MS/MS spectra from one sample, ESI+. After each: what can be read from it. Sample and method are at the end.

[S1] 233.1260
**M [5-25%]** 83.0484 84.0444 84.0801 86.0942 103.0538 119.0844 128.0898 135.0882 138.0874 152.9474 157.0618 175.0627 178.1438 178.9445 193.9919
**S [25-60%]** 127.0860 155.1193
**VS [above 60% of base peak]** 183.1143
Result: Ion formula C11H18N2NaO2+; adduct and structure open. This ion alone may not settle the call. Retention 2.6 min.

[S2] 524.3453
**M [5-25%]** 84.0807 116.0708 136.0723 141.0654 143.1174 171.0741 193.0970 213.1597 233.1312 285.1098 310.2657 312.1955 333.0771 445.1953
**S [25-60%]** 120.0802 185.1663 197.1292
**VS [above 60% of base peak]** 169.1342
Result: [M+H]+ of C26H45N5O6; a weak lead is CC(C)CC(NC(=O)C(N)C(C)C)C(=O)N1CCCC1C(=O)NC(C(=O)N1CCCC1C(=O)O)C(C)C or something close to it. Likely class: Polypeptides. A better scan would help confirm this. Retention 2.6 min.
Peak assignments: 84.0807 C5H10N+; 116.0708 C5H10NO2+; 120.0802 C8H10N+; 136.0723 C3H10N3O3+; 141.0654 C6H9N2O2+; 143.1174 C7H15N2O+; 169.1342 C9H17N2O+; 171.0741 C5H9N5O2+•; 193.0970 C10H13N2O2+; 197.1292 C10H17N2O2+; 213.1597 C11H21N2O2+; 233.1312 C18H17+; 285.1098 C12H17N2O6+; 310.2657 C23H34+•
Chance of each structure for C26H45N5O6 [M+H]+: CC(C)CC(NC(=O)C(N)C(C)C)C(=O)N1CCCC1C(=O)NC(C(=O)N1CCCC1C(=O)O)C(C)C, p=40%; CCC(C)C(NC(=O)C(N)C(C)C)C(=O)N1CCCC1C(=O)NC(C(=O)N1CCCC1C(=O)O)C(C)C (in silico), p=4%; none of these, p=56%

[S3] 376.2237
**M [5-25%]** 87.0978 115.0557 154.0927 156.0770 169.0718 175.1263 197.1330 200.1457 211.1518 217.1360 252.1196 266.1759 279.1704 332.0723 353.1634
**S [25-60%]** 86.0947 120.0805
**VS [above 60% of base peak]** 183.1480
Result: Ion formula probably C20H30N3O4+. Retention 2.7 min.

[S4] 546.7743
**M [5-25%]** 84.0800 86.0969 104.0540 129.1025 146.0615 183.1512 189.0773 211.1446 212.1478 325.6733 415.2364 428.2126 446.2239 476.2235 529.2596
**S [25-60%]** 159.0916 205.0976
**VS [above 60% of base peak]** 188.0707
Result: Fragments with one fitting formula: 159.0916 C10H11N2+, 129.1025 C6H13N2O+, 86.0969 C5H12N+, 84.0800 C5H10N+. Possible markers: 159.0916 (tryptophan immonium), 84.0800 (lysine or pipecolate immonium). Retention 2.7 min.

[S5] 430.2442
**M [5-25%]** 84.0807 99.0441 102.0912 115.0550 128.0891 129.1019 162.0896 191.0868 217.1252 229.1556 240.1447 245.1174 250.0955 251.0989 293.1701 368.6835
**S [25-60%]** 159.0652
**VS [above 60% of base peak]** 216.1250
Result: Ion formula probably C21H36NO8+. A better scan would help confirm this. Retention 2.8 min.

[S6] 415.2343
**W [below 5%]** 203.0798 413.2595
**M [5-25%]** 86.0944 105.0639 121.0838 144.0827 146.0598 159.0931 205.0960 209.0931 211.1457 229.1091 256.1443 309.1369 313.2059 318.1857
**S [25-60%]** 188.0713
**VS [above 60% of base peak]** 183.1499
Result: Ion C22H31N4O4+, likely [M+H]+ of C22H30N4O4; structure open. Retention 2.8 min.
Peak assignments: 146.0598 C9H8NO+; 183.1499 C10H19N2O+; 188.0713 C11H10NO2+; 205.0960 C11H13N2O2+; 209.0931 C10H13N2O3+; 229.1091 C12H13N4O+; 256.1443 C15H18N3O+
Chance of each structure for C22H30N4O4 [M+H]+: CCC(C)C(NC(=O)C1CCCN1)C(=O)NC(Cc1c[nH]c2ccccc12)C(=O)O, p=25%; CC(C)CC(NC(=O)C1CCCN1)C(=O)NC(Cc1c[nH]c2ccccc12)C(=O)O, p=21%; none of these, p=54%

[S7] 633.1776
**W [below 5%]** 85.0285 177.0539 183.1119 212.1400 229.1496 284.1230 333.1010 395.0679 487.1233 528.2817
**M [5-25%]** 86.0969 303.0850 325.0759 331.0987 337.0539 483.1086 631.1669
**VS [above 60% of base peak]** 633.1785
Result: Fragments with one fitting formula: 86.0969 C5H12N+, 85.0285 C4H5O2+. Possible markers: 86.0969 (leucine or isoleucine immonium). Retention 2.8 min.

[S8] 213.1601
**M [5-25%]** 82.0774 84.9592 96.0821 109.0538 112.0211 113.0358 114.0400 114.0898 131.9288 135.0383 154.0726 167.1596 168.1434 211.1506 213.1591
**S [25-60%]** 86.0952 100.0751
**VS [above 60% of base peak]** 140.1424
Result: Ion formula probably C11H21N2O2+. Likely class: Carboxylic acids and derivatives. Retention 2.9 min.
Peak assignments: 100.0751 C5H10NO+; 140.1424 C9H18N+; 213.1591 C11H21N2O2+ (precursor)

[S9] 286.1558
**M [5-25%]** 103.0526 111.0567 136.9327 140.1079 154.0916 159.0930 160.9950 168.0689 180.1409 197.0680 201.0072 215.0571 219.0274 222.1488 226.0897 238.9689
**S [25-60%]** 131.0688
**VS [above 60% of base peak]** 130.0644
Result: Ion C16H20N3O2+, likely [M+H]+ of C16H19N3O2; structure open. A better scan would help confirm this. Retention 3.0 min.
Peak assignments: 130.0644 C9H8N+; 140.1079 C8H14NO+

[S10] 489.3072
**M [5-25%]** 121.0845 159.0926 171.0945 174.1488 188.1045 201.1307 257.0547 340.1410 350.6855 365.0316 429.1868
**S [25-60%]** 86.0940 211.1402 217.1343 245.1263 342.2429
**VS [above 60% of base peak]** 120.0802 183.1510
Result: Ion formula probably C26H41N4O5+. Retention 3.0 min.
Peak assignments: 120.0802 C8H10N+; 159.0926 C10H11N2+; 174.1488 C9H20NO2+; 211.1402 C6H19N4O4+; 217.1343 C13H17N2O+; 257.0547 C13H9N2O4+; 342.2429 C22H32NO2+
Chance of each structure for C26H40N4O5 [M+H]+: C=CCN(CC(=O)NC(C(=O)NC(C(=O)OC)C(C)C)C(C)CC)C(=O)C(N)Cc1ccccc1, p=10%; CCC(C)C(NC(=O)C(CC(C)C)NC(=O)C1CCCN1C(=O)C(N)Cc1ccccc1)C(=O)O (in silico), p=4%; none of these, p=86%

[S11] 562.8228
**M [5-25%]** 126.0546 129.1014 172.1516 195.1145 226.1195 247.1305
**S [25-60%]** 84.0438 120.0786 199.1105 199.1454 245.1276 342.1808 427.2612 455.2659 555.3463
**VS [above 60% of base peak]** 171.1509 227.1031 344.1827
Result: Fragments with one fitting formula: 84.0438 C4H6NO+. Possible markers: 84.0438 (glutamate or glutamine fragment). Retention 3.1 min.

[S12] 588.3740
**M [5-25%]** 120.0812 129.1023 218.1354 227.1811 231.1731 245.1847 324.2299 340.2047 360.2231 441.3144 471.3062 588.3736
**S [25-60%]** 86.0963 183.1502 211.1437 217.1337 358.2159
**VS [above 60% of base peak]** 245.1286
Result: Ion formula probably C31H50N5O6+. A better scan would help confirm this. Retention 3.2 min.
Peak assignments: 86.0963 C5H12N+; 120.0812 C8H10N+; 129.1023 C6H13N2O+; 183.1502 C10H19N2O+; 211.1437 C11H19N2O2+; 217.1337 C13H17N2O+; 245.1286 C14H17N2O2+; 340.2047 C22H28O3+•; 358.2159 C22H30O4+•; 588.3736 C31H50N5O6+ (precursor)
Chance of each structure for C31H49N5O6 [M+H]+: CCC(C)C(NC(=O)C(NC(=O)C1CCCN1C(=O)C(N)Cc1ccccc1)C(C)CC)C(=O)NC(C(=O)O)C(C)C, p=8%; CCC(C)C(NC(=O)C1CCCN1C(=O)C(N)Cc1ccccc1)C(=O)NC(CC(C)C)C(=O)NC(C(=O)O)C(C)C, p=6%; CCC(C)C(NC(=O)C1CCCN1C(=O)C(N)Cc1ccccc1)C(=O)NC(C(=O)NC(CC(C)C)C(=O)O)C(C)C (in silico), p=3%; none of these, p=83%

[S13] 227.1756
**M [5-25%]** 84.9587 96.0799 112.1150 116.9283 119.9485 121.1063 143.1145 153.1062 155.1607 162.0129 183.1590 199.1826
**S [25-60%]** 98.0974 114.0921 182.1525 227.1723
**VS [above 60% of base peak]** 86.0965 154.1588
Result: Ion C12H23N2O2+, likely [M+H]+ of C12H22N2O2; structure open. Likely class: Carboxylic acids and derivatives. Retention 3.2 min.
Peak assignments: 86.0965 C5H12N+; 96.0799 C6H10N+; 98.0974 C6H12N+; 114.0921 C6H12NO+; 154.1588 C10H20N+
Chance of each structure: Cyclo(L-leucyl-leucyl), CC(C)CC1NC(=O)C(CC(C)C)NC1=O as [M+H]+, p=32%; Cyclo-(Leu-Ile), CCC(C)C1N=C(O)C(CC(C)C)N=C1O as [M+H]+, p=9%; Leucylleucine, CC(C)CC(N)C(=O)NC(CC(C)C)C(=O)O as [M+H-H2O]+, p=6%; none of these, p=53%

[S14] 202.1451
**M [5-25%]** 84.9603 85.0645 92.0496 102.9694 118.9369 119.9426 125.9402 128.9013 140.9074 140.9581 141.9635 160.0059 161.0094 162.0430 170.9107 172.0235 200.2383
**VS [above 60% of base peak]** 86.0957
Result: Fragments with one fitting formula: 86.0957 C5H12N+. Possible markers: 86.0957 (leucine or isoleucine immonium). Retention 3.2 min.

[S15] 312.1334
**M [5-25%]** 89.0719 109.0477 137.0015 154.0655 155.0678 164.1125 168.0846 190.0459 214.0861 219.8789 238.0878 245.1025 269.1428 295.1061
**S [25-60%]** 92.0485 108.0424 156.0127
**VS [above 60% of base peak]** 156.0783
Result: Ion C17H18N3O3+, likely [M+H]+ of C17H17N3O3; structure open. A better scan would help confirm this. Retention 3.4 min.
Peak assignments: 92.0485 C6H6N+; 154.0655 C11H8N+; 214.0861 C13H12NO2+; 295.1061 C17H15N2O3+

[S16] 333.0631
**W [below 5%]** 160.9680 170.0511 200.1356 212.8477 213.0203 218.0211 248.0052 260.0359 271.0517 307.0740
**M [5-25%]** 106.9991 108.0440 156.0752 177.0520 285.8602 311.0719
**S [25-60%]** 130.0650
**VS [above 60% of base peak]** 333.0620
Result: Tentatively Sulfadimethoxine, COc1cc(NS(=O)(=O)c2ccc(N)cc2)nc(OC)n1 (C12H14N4O4S, [M+Na]+). This ion alone may not settle the call. Retention 3.4 min.
Peak assignments: 108.0440 C6H6NO+; 130.0650 C9H8N+; 177.0520 C8H10NaO3+; 218.0211 C4H9N3NaO4S+; 260.0359 C11H11NNaO3S+; 333.0620 C12H14N4NaO4S+ (precursor)

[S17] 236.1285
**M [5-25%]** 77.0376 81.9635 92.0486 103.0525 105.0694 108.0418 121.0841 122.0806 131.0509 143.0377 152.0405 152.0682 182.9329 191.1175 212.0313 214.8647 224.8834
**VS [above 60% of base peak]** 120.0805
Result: Ion C13H18NO3+, likely [M+H]+ of C13H17NO3; structure open. Likely class: Carboxylic acids and derivatives. Retention 3.4 min.
Peak assignments: 77.0376 C6H5+; 92.0486 C6H6N+; 105.0694 C8H9+; 120.0805 C8H10N+; 122.0806 C4H12NO3+
Chance of each structure for C13H17NO3 [M+H]+: Phe-C4:0, CCCC(=O)NC(Cc1ccccc1)C(=O)O, p=20%; 2-(2-methylpropanoylamino)-3-phenylpropanoic acid, CC(C)C(=O)NC(Cc1ccccc1)C(=O)O, p=6%; ethyl 2-acetamido-3-phenylpropanoate, CCOC(=O)C(Cc1ccccc1)NC(C)=O, p=3%; none of these, p=71%

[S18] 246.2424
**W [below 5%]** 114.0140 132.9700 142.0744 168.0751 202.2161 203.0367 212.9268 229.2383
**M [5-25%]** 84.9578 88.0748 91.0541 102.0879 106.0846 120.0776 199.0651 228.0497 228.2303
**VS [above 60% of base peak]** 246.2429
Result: Ion formula probably C14H32NO2+. Retention 3.6 min.

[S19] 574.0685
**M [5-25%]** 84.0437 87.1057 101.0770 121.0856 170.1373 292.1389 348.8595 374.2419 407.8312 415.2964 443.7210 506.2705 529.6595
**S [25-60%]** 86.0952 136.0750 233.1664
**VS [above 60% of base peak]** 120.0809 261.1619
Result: Fragments with one fitting formula: 120.0809 C8H10N+, 84.0437 C4H6NO+. Possible markers: 120.0809 (phenylalanine immonium), 84.0437 (glutamate or glutamine fragment). Retention 3.8 min.

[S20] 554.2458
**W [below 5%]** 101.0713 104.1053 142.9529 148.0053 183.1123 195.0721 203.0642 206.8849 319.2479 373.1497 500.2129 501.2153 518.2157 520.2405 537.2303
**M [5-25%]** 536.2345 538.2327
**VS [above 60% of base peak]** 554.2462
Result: Neutral losses: H2O to 536.2345, 3 H2O to 500.2129. Fragments with one fitting formula: 101.0713 C4H9N2O+. Retention 4.0 min.

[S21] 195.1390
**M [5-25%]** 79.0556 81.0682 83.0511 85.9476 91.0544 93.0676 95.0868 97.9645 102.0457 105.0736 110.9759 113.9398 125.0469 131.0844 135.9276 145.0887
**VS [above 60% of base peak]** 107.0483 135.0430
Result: Ion formula C12H19O2+; adduct and structure open. A better scan would help confirm this. Some main peaks are unassigned, so the spectrum may be mixed. Retention 4.1 min.

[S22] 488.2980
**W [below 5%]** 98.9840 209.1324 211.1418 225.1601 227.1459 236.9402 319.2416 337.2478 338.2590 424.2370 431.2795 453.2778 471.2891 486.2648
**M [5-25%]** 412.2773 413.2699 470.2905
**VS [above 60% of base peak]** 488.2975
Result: [M+Na]+ of C26H43NO6; a weak lead is glycocholic acid, CC(CCC(=O)NCC(=O)O)C1CCC2C3C(O)CC4CC(O)CCC4(C)C3CC(O)C12C or something close to it. Retention 4.2 min.
Peak assignments: 209.1324 C16H17+; 319.2416 C24H31+; 413.2699 C26H37O4+; 431.2795 C26H39O5+; 470.2905 C26H41NNaO5+; 488.2975 C26H43NNaO6+ (precursor)
Chance of each structure for C26H43NO6 [M+Na]+: glycocholic acid, CC(CCC(=O)NCC(=O)O)C1CCC2C3C(O)CC4CC(O)CCC4(C)C3CC(O)C12C, p=17%; CC(CCC(=O)NCC(=O)O)C1CCC2C3CC(O)C4CC(O)CCC4(C)C3CC(O)C12C, p=5%; CNC(=O)OC1CCC2(C)C(C1)CC(O)C1C2CC(O)C2(C)C(C(C)CCC(=O)O)CCC12, p=5%; CC(CCC(=O)NCC(=O)O)C1CCC2C3(O)CCC4CC(O)CCC4(C)C3CC(O)C12C, p=4%; CC(CCC(=O)O)C1CCC2C3C(O)CC4CC(OC(=O)CN)CCC4(C)C3CC(O)C12C, p=4%; none of these, p=65%

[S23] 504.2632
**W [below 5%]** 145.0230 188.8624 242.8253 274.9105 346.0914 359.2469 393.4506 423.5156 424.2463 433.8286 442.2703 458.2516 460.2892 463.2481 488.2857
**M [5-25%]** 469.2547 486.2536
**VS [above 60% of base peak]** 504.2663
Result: Neutral losses: H2O to 486.2536. Retention 4.3 min.

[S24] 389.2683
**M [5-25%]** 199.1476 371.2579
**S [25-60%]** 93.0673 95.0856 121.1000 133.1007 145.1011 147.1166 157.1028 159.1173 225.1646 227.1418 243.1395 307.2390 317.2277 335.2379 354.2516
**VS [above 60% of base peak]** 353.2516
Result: Ion formula C24H37O4+; adduct and structure open. Retention 4.4 min.

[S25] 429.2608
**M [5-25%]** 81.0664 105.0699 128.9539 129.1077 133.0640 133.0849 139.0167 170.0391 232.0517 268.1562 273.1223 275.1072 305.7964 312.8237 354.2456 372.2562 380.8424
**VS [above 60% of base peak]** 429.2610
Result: Ion formula probably C24H38NaO5+. A better scan would help confirm this. Retention 4.4 min.

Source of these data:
Species: Fusobacterium nucleatum
MS platform: maXis
Preparation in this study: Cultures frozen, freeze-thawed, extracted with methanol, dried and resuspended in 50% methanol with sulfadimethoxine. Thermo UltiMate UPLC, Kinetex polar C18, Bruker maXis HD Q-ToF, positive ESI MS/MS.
Material: bacterial culture
Method: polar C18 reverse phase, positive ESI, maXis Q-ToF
Time: 72 h anaerobic incubation
Extract: methanol
Medium: fecal culture medium with bile salts
Strain: Fusobacterium nucleatum CTI_01
Project: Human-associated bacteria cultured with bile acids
